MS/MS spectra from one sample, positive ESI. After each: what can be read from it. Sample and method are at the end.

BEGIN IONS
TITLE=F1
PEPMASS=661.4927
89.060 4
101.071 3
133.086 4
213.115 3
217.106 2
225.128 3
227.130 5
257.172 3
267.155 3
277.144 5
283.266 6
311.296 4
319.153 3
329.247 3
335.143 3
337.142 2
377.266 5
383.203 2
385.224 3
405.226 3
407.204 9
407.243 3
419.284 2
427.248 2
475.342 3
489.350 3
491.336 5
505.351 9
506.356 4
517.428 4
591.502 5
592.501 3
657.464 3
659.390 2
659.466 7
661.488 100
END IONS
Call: By mass alone: 101.071 C4H9N2O+, 89.060 C4H9O2+. Commonly read as 89.060 (polyethylene glycol unit), though other structures fit. No formula scored well. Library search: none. RT 54.0 min.

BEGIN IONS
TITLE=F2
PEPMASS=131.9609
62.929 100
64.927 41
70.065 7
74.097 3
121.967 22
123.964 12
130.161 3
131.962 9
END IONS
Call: Likely inorganic or metal-containing ion. Confidence 0.80. RT 54.0 min.

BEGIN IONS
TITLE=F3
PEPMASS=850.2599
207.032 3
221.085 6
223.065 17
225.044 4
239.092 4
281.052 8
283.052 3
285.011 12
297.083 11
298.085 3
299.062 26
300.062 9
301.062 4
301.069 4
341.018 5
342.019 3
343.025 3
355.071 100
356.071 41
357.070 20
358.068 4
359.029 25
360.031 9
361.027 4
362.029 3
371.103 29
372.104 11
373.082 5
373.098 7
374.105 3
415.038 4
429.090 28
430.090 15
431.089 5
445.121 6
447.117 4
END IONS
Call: Likely siloxane background ion. Confidence 0.95. RT 54.0 min.

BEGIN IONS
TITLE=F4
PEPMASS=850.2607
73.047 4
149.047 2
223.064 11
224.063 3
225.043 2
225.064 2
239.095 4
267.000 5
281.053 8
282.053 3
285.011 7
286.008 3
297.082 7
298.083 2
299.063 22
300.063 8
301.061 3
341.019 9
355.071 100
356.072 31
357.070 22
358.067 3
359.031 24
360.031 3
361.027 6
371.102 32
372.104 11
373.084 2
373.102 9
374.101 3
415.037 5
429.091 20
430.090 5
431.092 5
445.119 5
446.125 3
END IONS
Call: Likely siloxane background ion. Confidence 0.95. RT 54.0 min.

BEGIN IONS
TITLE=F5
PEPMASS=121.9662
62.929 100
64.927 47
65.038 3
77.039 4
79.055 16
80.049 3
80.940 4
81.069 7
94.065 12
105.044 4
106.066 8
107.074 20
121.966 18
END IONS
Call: Likely inorganic or metal-containing ion. Confidence 0.80. RT 54.1 min.

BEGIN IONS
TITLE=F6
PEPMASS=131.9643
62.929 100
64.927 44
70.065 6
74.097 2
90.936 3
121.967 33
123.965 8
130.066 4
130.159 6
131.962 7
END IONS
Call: Likely inorganic or metal-containing ion. Confidence 0.80. RT 54.1 min.

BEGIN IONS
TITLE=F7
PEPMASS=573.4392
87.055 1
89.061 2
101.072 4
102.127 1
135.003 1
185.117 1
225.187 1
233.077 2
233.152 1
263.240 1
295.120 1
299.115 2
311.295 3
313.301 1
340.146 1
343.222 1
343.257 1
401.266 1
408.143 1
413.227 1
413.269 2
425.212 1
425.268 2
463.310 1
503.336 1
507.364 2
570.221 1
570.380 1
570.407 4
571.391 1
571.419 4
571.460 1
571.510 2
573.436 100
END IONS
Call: By mass alone: 102.127 C6H16N+, 89.061 C4H9O2+, 87.055 C3H7N2O+. Commonly read as 89.061 (polyethylene glycol unit), though other structures fit. No formula scored well. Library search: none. RT 54.1 min.

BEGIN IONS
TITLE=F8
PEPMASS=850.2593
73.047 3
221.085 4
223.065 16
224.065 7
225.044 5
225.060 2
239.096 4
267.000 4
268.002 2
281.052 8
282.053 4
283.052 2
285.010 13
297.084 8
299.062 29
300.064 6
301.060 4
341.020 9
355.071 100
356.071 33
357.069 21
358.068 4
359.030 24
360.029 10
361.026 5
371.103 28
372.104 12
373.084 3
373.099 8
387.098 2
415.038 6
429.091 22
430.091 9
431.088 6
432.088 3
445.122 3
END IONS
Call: Likely siloxane background ion. Confidence 0.95. RT 54.1 min.

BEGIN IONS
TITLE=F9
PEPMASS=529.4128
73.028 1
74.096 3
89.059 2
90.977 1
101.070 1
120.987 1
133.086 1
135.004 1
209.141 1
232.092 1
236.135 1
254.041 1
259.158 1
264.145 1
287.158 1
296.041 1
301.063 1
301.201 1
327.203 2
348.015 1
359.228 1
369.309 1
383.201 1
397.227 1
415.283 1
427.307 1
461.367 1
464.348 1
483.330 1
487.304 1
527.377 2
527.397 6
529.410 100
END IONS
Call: By mass alone: 101.070 C4H9N2O+, 74.096 C4H12N+, 73.028 C3H5O2+. No formula scored well. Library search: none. RT 54.2 min.

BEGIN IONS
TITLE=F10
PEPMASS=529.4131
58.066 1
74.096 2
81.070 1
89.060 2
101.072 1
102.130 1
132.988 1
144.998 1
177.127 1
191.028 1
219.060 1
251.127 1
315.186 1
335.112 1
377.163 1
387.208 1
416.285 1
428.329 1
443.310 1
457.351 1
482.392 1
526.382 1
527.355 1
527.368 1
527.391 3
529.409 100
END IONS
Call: By mass alone: 101.072 C4H9N2O+, 89.060 C4H9O2+, 81.070 C6H9+, 74.096 C4H12N+. Commonly read as 89.060 (polyethylene glycol unit), though other structures fit. No formula scored well. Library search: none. RT 54.2 min.

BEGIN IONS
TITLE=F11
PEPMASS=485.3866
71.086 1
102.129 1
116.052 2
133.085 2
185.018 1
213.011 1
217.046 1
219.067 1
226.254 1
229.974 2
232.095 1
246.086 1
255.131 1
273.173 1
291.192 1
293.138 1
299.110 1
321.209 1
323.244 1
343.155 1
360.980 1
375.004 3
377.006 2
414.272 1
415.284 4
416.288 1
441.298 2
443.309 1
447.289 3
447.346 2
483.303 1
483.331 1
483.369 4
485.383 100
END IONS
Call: By mass alone: 102.129 C6H16N+, 71.086 C5H11+. No formula scored well. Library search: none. RT 54.2 min.

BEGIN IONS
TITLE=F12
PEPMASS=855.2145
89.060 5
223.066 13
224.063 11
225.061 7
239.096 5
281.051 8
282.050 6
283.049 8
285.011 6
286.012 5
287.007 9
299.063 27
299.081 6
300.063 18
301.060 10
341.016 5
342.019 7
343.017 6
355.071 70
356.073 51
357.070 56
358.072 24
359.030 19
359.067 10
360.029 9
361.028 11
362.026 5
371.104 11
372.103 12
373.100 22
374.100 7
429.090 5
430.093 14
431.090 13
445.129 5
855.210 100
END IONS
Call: By mass alone: 89.060 C4H9O2+. No formula scored well. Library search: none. RT 54.2 min.

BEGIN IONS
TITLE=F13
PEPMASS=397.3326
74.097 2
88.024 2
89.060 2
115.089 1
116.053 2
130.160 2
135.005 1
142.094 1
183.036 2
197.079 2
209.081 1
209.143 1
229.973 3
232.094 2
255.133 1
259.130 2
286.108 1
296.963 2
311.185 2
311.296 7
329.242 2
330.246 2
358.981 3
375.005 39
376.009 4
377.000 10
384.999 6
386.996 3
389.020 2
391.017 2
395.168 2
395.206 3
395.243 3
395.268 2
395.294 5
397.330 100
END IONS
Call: By mass alone: 89.060 C4H9O2+, 74.097 C4H12N+. No formula scored well. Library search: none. RT 54.3 min.

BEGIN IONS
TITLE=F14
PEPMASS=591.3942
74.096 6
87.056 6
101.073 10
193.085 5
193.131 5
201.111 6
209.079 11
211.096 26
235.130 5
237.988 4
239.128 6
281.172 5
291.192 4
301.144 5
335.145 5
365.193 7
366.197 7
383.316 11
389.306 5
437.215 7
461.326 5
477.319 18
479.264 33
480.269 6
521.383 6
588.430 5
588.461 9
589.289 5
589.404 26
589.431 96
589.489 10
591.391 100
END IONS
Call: By mass alone: 87.056 C3H7N2O+, 74.096 C4H12N+. No formula scored well. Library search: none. RT 54.3 min.

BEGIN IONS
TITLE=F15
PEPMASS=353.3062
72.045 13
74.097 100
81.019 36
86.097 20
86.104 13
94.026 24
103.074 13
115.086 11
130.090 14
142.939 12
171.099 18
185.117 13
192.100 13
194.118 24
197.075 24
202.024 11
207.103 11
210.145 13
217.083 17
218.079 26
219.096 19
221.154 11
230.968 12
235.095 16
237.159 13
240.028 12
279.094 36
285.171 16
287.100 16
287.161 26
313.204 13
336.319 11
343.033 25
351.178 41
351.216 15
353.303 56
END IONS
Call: By mass alone: 115.086 C5H11N2O+, 86.097 C5H12N+, 74.097 C4H12N+, 72.045 C3H6NO+. Commonly read as 86.097 (leucine or isoleucine immonium), though other structures fit. No formula scored well. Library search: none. RT 54.4 min.

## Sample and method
Acquired on: maXis
Study design: Paired omics dataset of Pseudomonas, Streptomyces and Nocardia strains grown in different media, with medium controls and blanks. Metabolites were profiled by LC-MS for molecular networking.
Sample metadata: run type: blank
Title: Dataset Creation from GNPS Molcular Networking - Pseudomonas, streptomycetes, and Nocardia spp.
